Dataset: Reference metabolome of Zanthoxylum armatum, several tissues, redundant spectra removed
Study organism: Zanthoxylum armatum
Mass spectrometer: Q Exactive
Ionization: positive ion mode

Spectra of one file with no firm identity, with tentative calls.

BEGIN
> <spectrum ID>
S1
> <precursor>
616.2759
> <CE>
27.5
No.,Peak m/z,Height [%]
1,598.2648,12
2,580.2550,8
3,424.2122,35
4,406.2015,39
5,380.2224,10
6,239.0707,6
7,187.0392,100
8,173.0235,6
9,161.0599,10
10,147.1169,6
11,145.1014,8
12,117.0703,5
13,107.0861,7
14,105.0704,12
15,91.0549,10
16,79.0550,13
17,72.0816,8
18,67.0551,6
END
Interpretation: Tentative composition C32H42NO11+.
Annotated peaks: 67.0551 = C5H7+; 72.0816 = C4H10N+; 79.0550 = C6H7+; 91.0549 = C7H7+; 105.0704 = C8H9+; 107.0861 = C8H11+; 117.0703 = C9H9+; 145.1014 = C11H13+; 147.1169 = C11H15+; 161.0599 = C10H9O2+; 187.0392 = C11H7O3+; 239.0707 = C15H11O3+; 380.2224 = C24H30NO3+; 406.2015 = C25H28NO4+; 424.2122 = C25H30NO5+; 580.2550 = C32H38NO9+ loss of 2 H2O; 598.2648 = C32H40NO10+ loss of H2O

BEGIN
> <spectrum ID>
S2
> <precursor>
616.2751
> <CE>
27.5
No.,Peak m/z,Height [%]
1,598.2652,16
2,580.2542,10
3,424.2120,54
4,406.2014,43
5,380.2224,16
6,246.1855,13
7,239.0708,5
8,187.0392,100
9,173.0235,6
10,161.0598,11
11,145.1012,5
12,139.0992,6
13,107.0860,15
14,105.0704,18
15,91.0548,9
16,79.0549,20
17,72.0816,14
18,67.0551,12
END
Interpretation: Tentative composition C32H42NO11+.
Annotated peaks: 67.0551 = C5H7+; 72.0816 = C4H10N+; 79.0549 = C6H7+; 91.0548 = C7H7+; 105.0704 = C8H9+; 107.0860 = C8H11+; 145.1012 = C11H13+; 161.0598 = C10H9O2+; 187.0392 = C11H7O3+; 239.0708 = C15H11O3+; 246.1855 = C16H24NO+; 380.2224 = C24H30NO3+; 406.2014 = C25H28NO4+; 424.2120 = C25H30NO5+; 580.2542 = C32H38NO9+ loss of 2 H2O; 598.2652 = C32H40NO10+ loss of H2O

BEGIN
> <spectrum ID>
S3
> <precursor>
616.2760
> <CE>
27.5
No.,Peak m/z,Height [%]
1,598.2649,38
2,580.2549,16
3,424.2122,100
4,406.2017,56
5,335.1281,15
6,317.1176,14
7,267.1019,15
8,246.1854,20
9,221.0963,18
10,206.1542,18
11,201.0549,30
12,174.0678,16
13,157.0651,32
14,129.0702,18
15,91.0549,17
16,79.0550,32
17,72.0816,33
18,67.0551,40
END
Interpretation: Tentative composition C32H42NO11+.
Annotated peaks: 67.0551 = C5H7+; 72.0816 = C4H10N+; 79.0550 = C6H7+; 91.0549 = C7H7+; 129.0702 = C10H9+; 157.0651 = C11H9O+; 174.0678 = C11H10O2+•; 201.0549 = C12H9O3+; 206.1542 = C13H20NO+; 221.0963 = C16H13O+; 246.1854 = C16H24NO+; 267.1019 = C17H15O3+; 317.1176 = C21H17O3+; 335.1281 = C21H19O4+; 406.2017 = C25H28NO4+; 424.2122 = C25H30NO5+; 580.2549 = C32H38NO9+ loss of 2 H2O; 598.2649 = C32H40NO10+ loss of H2O

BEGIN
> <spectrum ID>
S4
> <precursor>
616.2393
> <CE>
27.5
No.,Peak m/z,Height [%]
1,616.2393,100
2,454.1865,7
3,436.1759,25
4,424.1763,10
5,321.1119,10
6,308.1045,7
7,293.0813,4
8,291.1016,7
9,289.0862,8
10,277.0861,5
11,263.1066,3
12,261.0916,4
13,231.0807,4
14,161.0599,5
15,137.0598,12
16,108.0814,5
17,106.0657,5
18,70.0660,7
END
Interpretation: Likely formula C31H37NO12 ([M+H]+, ion C31H38NO12+).
Annotated peaks: 70.0660 = C4H8N+; 106.0657 = C7H8N+; 108.0814 = C7H10N+; 137.0598 = C8H9O2+; 161.0599 = C10H9O2+; 231.0807 = C17H11O+; 261.0916 = C18H13O2+; 263.1066 = C18H15O2+; 277.0861 = C18H13O3+; 289.0862 = C19H13O3+; 291.1016 = C19H15O3+; 293.0813 = C18H13O4+; 308.1045 = C19H16O4+•; 321.1119 = C20H17O4+; 424.1763 = C24H26NO6+; 436.1759 = C25H26NO6+; 454.1865 = C25H28NO7+; 616.2393 = precursor

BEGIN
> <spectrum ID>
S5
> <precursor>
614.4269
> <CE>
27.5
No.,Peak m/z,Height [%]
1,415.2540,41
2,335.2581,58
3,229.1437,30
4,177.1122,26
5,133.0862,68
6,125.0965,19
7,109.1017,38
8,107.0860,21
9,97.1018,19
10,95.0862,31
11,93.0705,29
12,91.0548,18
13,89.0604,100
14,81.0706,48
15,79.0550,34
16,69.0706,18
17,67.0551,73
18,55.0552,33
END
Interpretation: Tentative composition C33H60NO9+.
Annotated peaks: 55.0552 = C4H7+; 67.0551 = C5H7+; 69.0706 = C5H9+; 79.0550 = C6H7+; 81.0706 = C6H9+; 91.0548 = C7H7+; 93.0705 = C7H9+; 95.0862 = C7H11+; 97.1018 = C7H13+; 107.0860 = C8H11+; 109.1017 = C8H13+; 125.0965 = C8H13O+; 229.1437 = C12H21O4+; 335.2581 = C21H35O3+

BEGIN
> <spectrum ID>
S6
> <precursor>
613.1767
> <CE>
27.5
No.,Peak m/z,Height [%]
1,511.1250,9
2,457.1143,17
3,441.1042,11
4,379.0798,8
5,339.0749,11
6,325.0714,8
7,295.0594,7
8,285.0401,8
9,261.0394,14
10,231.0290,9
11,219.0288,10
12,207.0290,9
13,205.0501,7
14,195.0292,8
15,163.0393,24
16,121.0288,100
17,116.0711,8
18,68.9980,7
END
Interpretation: [M+H]+ of C27H32O16; a weak lead is O=C(CC(=O)c1c(O)c(C2OC(CO)C(O)C(O)C2O)c(O)c(C2OC(CO)C(O)C(O)C2O)c1O)c1ccc(O)cc1 or something close to it.
Annotated peaks: 68.9980 = C3HO2+; 121.0288 = C7H5O2+; 163.0393 = C9H7O3+; 195.0292 = C9H7O5+; 205.0501 = C11H9O4+; 207.0290 = C10H7O5+; 219.0288 = C11H7O5+; 231.0290 = C12H7O5+; 261.0394 = C13H9O6+; 285.0401 = C15H9O6+; 325.0714 = C18H13O6+; 441.1042 = C19H21O12+; 511.1250 = C26H23O11+
Possible structures for C27H32O16 [M+H]+ (probability): O=C(CC(=O)c1c(O)c(C2OC(CO)C(O)C(O)C2O)c(O)c(C2OC(CO)C(O)C(O)C2O)c1O)c1ccc(O)cc1 (0.38); O=C1CC(O)(c2ccc(O)cc2)Oc2c1c(O)c(C1OC(CO)C(O)C(O)C1O)c(O)c2C1OC(CO)C(O)C(O)C1O (0.13); something else (0.49)

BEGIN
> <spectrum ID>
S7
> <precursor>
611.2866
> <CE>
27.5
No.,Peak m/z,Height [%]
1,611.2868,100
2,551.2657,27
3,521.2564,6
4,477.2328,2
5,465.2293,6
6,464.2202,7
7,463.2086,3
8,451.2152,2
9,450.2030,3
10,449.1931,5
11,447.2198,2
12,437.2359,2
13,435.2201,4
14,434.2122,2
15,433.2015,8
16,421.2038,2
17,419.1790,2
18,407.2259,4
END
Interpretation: Likely formula C35H38N4O6 ([M+H]+, ion C35H39N4O6+). Class: Tetrapyrroles and derivatives.
Annotated peaks: 407.2259 = C29H29NO+•; 419.1790 = C33H23+; 421.2038 = C27H25N4O+; 433.2015 = C27H29O5+; 434.2122 = C30H28NO2+; 435.2201 = C28H27N4O+; 447.2198 = C29H27N4O+; 450.2030 = C25H28N3O5+; 464.2202 = C26H30N3O5+; 465.2293 = C29H29N4O2+; 521.2564 = C32H33N4O3+ loss of C3H6O3; 551.2657 = C33H35N4O4+ loss of C2H4O2; 611.2868 = precursor

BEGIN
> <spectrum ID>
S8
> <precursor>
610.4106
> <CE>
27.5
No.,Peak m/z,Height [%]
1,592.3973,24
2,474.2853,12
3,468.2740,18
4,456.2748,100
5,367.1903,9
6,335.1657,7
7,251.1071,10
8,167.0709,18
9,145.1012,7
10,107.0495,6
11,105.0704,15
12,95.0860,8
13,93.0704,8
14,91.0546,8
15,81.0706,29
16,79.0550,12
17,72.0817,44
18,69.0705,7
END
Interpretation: Small ions: 167.0709 C9H11O3+, 145.1012 C11H13+, 107.0495 C7H7O+, 105.0704 C8H9+, 95.0860 C7H11+, 93.0704 C7H9+, 91.0546 C7H7+, 81.0706 C6H9+, 79.0550 C6H7+, 69.0705 C5H9+. No confident formula. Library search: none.

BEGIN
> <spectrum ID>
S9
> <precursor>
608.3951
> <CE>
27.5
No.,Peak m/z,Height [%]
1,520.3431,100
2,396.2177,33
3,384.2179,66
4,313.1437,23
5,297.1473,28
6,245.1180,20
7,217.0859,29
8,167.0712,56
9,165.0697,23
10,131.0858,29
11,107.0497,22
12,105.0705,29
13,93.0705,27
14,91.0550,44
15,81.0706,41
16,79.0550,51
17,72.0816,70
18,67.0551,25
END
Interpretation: Tentative composition C37H54NO6+.
Annotated peaks: 67.0551 = C5H7+; 72.0816 = C4H10N+; 79.0550 = C6H7+; 81.0706 = C6H9+; 91.0550 = C7H7+; 93.0705 = C7H9+; 105.0705 = C8H9+; 107.0497 = C7H7O+; 131.0858 = C10H11+; 165.0697 = C13H9+; 167.0712 = C9H11O3+; 217.0859 = C13H13O3+; 245.1180 = C15H17O3+; 313.1437 = C19H21O4+; 384.2179 = C23H30NO4+; 396.2177 = C24H30NO4+; 520.3431 = C33H46NO4+ loss of C4H8O2

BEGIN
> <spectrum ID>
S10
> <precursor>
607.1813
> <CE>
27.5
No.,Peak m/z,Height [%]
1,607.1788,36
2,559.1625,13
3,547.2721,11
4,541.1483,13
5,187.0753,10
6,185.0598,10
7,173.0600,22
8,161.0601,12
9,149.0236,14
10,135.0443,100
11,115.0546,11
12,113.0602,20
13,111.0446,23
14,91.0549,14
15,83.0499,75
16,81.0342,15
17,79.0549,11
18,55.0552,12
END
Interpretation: Tentative composition C32H31O12+.
Annotated peaks: 55.0552 = C4H7+; 79.0549 = C6H7+; 81.0342 = C5H5O+; 83.0499 = C5H7O+; 91.0549 = C7H7+; 111.0446 = C6H7O2+; 113.0602 = C6H9O2+; 115.0546 = C9H7+; 135.0443 = C8H7O2+; 149.0236 = C8H5O3+; 161.0601 = C10H9O2+; 173.0600 = C11H9O2+; 185.0598 = C12H9O2+; 187.0753 = C12H11O2+; 559.1625 = C31H27O10+ loss of CH4O2; 607.1788 = precursor

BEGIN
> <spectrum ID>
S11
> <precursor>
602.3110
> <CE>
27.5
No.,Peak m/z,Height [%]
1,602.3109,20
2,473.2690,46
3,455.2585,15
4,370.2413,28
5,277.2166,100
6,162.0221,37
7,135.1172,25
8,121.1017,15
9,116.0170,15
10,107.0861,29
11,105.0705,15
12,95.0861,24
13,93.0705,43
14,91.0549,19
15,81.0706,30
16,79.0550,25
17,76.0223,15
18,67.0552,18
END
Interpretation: Likely formula C28H47N3O9S ([M+H]+, ion C28H48N3O9S+). Class: Carboxylic acids and derivatives.
Annotated peaks: 67.0552 = C5H7+; 76.0223 = C2H6NS+; 79.0550 = C6H7+; 81.0706 = C6H9+; 91.0549 = C7H7+; 93.0705 = C7H9+; 95.0861 = C7H11+; 105.0705 = C8H9+; 107.0861 = C8H11+; 116.0170 = C4H6NOS+; 121.1017 = C9H13+; 135.1172 = C10H15+; 162.0221 = C5H8NO3S+; 277.2166 = C18H29O2+; 370.2413 = C20H36NO3S+; 455.2585 = C23H39N2O5S+; 473.2690 = C23H41N2O6S+; 602.3109 = precursor

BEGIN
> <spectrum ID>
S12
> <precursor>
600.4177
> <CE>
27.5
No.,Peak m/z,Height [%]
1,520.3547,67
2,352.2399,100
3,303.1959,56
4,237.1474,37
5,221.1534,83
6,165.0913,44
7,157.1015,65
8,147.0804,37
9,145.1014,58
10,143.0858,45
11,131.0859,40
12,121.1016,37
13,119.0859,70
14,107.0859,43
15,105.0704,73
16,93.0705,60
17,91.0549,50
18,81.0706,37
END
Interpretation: Small ions: 157.1015 C12H13+, 147.0804 C10H11O+, 145.1014 C11H13+, 143.0858 C11H11+, 131.0859 C10H11+, 121.1016 C9H13+, 119.0859 C9H11+, 107.0859 C8H11+, 105.0704 C8H9+, 93.0705 C7H9+, 91.0549 C7H7+, 81.0706 C6H9+. Often a marker: 91.0549 (benzyl or tropylium); isomers are possible. Tentative formulas, best first: C36H59NO4P+ 0.21. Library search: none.

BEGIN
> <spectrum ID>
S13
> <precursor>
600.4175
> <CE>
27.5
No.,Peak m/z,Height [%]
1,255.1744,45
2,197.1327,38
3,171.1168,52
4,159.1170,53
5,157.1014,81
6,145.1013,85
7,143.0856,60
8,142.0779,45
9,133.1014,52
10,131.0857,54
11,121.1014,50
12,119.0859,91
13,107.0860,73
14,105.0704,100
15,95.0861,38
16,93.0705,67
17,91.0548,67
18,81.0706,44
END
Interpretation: Small ions: 171.1168 C13H15+, 159.1170 C12H15+, 157.1014 C12H13+, 145.1013 C11H13+, 143.0856 C11H11+, 133.1014 C10H13+, 131.0857 C10H11+, 121.1014 C9H13+, 119.0859 C9H11+, 107.0860 C8H11+, 105.0704 C8H9+, 95.0861 C7H11+, 93.0705 C7H9+, 91.0548 C7H7+, 81.0706 C6H9+. Often a marker: 91.0548 (benzyl or tropylium); isomers are possible. Tentative formulas, best first: C36H59NO4P+ 0.15. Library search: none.

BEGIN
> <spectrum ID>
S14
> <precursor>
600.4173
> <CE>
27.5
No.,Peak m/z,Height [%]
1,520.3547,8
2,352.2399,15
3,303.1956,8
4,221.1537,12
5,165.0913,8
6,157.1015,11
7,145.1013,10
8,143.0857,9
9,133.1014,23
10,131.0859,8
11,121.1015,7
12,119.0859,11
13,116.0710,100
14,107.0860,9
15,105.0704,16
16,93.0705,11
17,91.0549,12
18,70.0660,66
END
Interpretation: Small ions: 157.1015 C12H13+, 145.1013 C11H13+, 143.0857 C11H11+, 133.1014 C10H13+, 131.0859 C10H11+, 121.1015 C9H13+, 119.0859 C9H11+, 116.0710 C5H10NO2+, 107.0860 C8H11+, 105.0704 C8H9+, 93.0705 C7H9+, 91.0549 C7H7+. No confident formula. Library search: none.

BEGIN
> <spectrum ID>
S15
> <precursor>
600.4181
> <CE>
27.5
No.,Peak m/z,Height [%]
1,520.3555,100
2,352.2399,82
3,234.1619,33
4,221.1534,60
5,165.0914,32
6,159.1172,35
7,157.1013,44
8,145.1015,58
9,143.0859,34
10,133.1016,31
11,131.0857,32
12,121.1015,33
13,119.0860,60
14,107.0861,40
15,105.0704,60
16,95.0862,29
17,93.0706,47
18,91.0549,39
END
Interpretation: Small ions: 159.1172 C12H15+, 157.1013 C12H13+, 145.1015 C11H13+, 143.0859 C11H11+, 133.1016 C10H13+, 131.0857 C10H11+, 121.1015 C9H13+, 119.0860 C9H11+, 107.0861 C8H11+, 105.0704 C8H9+, 95.0862 C7H11+, 93.0706 C7H9+, 91.0549 C7H7+. Often a marker: 91.0549 (benzyl or tropylium); isomers are possible. Tentative formulas, best first: C36H59NO4P+ 0.21. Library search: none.

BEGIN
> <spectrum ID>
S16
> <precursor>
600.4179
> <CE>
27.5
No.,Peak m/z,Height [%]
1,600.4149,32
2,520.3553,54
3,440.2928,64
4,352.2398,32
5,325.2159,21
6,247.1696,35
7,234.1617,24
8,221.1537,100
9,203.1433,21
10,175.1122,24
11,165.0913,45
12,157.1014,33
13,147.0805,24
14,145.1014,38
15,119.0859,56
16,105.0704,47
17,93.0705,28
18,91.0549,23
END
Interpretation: Small ions: 157.1014 C12H13+, 145.1014 C11H13+, 119.0859 C9H11+, 105.0704 C8H9+, 93.0705 C7H9+, 91.0549 C7H7+. Often a marker: 91.0549 (benzyl or tropylium); isomers are possible. Tentative formulas, best first: C36H59NO4P+ 0.26. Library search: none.

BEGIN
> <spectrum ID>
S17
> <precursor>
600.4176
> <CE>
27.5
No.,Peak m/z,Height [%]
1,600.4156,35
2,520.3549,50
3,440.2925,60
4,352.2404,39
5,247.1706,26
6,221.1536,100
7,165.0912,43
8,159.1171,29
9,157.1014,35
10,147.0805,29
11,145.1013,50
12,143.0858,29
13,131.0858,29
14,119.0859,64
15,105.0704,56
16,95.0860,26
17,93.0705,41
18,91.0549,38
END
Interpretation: Small ions: 159.1171 C12H15+, 157.1014 C12H13+, 145.1013 C11H13+, 143.0858 C11H11+, 131.0858 C10H11+, 119.0859 C9H11+, 105.0704 C8H9+, 95.0860 C7H11+, 93.0705 C7H9+, 91.0549 C7H7+. Often a marker: 91.0549 (benzyl or tropylium); isomers are possible. Tentative formulas, best first: C36H59NO4P+ 0.21. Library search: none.

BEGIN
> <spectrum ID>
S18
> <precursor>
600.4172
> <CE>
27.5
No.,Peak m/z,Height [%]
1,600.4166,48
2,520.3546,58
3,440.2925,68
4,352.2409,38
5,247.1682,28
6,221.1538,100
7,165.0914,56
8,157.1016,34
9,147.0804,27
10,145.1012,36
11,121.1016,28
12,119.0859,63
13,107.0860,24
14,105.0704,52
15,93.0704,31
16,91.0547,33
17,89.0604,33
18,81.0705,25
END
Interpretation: Small ions: 157.1016 C12H13+, 147.0804 C10H11O+, 145.1012 C11H13+, 121.1016 C9H13+, 119.0859 C9H11+, 107.0860 C8H11+, 105.0704 C8H9+, 93.0704 C7H9+, 91.0547 C7H7+, 89.0604 C4H9O2+, 81.0705 C6H9+. Often a marker: 91.0547 (benzyl or tropylium), 89.0604 (polyethylene glycol unit); isomers are possible. No confident formula. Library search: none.

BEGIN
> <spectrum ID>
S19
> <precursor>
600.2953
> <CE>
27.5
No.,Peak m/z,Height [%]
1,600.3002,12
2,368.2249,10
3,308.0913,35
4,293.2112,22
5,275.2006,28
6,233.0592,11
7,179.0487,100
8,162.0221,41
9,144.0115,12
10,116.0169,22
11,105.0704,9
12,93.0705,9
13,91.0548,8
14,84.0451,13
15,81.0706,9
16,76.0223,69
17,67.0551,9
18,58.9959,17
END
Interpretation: Tentative composition C28H46N3O9S+. Class: Carboxylic acids and derivatives.
Annotated peaks: 58.9959 = C2H3S+; 67.0551 = C5H7+; 76.0223 = C2H6NS+; 81.0706 = C6H9+; 84.0451 = C4H6NO+; 91.0548 = C7H7+; 93.0705 = C7H9+; 105.0704 = C8H9+; 116.0169 = C4H6NOS+; 144.0115 = C5H6NO2S+; 162.0221 = C5H8NO3S+; 233.0592 = C8H13N2O4S+; 275.2006 = C18H27O2+; 293.2112 = C18H29O3+; 308.0913 = C10H18N3O6S+; 600.3002 = precursor

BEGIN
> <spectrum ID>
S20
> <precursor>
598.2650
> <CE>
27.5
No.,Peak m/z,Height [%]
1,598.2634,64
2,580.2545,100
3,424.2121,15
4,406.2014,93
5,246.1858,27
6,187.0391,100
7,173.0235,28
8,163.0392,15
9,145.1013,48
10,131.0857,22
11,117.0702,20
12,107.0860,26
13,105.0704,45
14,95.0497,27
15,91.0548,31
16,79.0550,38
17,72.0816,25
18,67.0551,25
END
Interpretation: Tentative composition C32H40NO10+.
Annotated peaks: 67.0551 = C5H7+; 72.0816 = C4H10N+; 79.0550 = C6H7+; 91.0548 = C7H7+; 95.0497 = C6H7O+; 105.0704 = C8H9+; 107.0860 = C8H11+; 117.0702 = C9H9+; 131.0857 = C10H11+; 145.1013 = C11H13+; 163.0392 = C9H7O3+; 187.0391 = C11H7O3+; 246.1858 = C16H24NO+; 406.2014 = C25H28NO4+; 424.2121 = C25H30NO5+; 580.2545 = C32H38NO9+ loss of H2O; 598.2634 = precursor

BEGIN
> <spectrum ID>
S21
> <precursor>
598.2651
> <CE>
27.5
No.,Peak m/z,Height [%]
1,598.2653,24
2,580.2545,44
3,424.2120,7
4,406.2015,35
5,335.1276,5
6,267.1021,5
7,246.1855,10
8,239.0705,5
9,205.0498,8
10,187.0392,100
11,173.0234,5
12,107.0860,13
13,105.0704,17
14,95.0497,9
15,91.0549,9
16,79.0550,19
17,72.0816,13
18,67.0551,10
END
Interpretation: Tentative composition C32H40NO10+.
Annotated peaks: 67.0551 = C5H7+; 72.0816 = C4H10N+; 79.0550 = C6H7+; 91.0549 = C7H7+; 95.0497 = C6H7O+; 105.0704 = C8H9+; 107.0860 = C8H11+; 187.0392 = C11H7O3+; 205.0498 = C11H9O4+; 239.0705 = C15H11O3+; 246.1855 = C16H24NO+; 267.1021 = C17H15O3+; 335.1276 = C21H19O4+; 406.2015 = C25H28NO4+; 424.2120 = C25H30NO5+; 580.2545 = C32H38NO9+ loss of H2O; 598.2653 = precursor

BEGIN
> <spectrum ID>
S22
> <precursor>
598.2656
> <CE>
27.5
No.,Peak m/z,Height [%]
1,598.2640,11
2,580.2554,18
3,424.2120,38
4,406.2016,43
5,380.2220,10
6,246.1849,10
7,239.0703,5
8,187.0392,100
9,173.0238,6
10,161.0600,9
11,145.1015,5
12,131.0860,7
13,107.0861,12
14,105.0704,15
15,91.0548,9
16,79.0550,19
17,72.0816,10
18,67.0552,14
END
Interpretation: Tentative composition C32H40NO10+.
Annotated peaks: 67.0552 = C5H7+; 72.0816 = C4H10N+; 79.0550 = C6H7+; 91.0548 = C7H7+; 105.0704 = C8H9+; 107.0861 = C8H11+; 131.0860 = C10H11+; 145.1015 = C11H13+; 161.0600 = C10H9O2+; 187.0392 = C11H7O3+; 239.0703 = C15H11O3+; 380.2220 = C24H30NO3+; 406.2016 = C25H28NO4+; 424.2120 = C25H30NO5+; 580.2554 = C32H38NO9+ loss of H2O; 598.2640 = precursor

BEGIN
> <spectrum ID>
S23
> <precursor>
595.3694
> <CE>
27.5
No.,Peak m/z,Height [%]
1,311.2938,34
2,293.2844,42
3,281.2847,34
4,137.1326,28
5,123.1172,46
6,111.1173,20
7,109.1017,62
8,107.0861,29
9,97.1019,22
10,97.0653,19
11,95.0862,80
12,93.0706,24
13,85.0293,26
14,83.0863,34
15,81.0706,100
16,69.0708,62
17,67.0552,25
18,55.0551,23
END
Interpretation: Tentative composition C29H55O12+.
Annotated peaks: 55.0551 = C4H7+; 67.0552 = C5H7+; 69.0708 = C5H9+; 81.0706 = C6H9+; 83.0863 = C6H11+; 85.0293 = C4H5O2+; 93.0706 = C7H9+; 95.0862 = C7H11+; 97.0653 = C6H9O+; 97.1019 = C7H13+; 107.0861 = C8H11+; 109.1017 = C8H13+; 111.1173 = C8H15+; 123.1172 = C9H15+; 137.1326 = C10H17+; 281.2847 = C19H37O+; 293.2844 = C20H37O+

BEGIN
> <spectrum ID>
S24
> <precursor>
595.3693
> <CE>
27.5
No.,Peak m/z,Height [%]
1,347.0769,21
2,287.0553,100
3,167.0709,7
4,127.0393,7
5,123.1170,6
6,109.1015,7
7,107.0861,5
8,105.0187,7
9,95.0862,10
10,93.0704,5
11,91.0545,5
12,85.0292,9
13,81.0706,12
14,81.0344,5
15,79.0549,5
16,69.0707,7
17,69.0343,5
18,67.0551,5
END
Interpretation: Likely formula C29H54O12 ([M+H]+, ion C29H55O12+).

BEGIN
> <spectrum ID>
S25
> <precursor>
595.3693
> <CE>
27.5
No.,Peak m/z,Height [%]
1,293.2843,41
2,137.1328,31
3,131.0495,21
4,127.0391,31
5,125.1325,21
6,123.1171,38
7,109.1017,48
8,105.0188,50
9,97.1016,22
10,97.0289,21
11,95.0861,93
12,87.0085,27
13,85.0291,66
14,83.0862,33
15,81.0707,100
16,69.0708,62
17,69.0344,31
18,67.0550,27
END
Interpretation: Likely formula C29H54O12 ([M+H]+, ion C29H55O12+).
Annotated peaks: 67.0550 = C5H7+; 69.0344 = C4H5O+; 69.0708 = C5H9+; 81.0707 = C6H9+; 83.0862 = C6H11+; 85.0291 = C4H5O2+; 87.0085 = C3H3O3+; 95.0861 = C7H11+; 97.0289 = C5H5O2+; 97.1016 = C7H13+; 105.0188 = C3H5O4+; 109.1017 = C8H13+; 123.1171 = C9H15+; 125.1325 = C9H17+; 127.0391 = C6H7O3+; 131.0495 = C9H7O+; 137.1328 = C10H17+; 293.2843 = C20H37O+
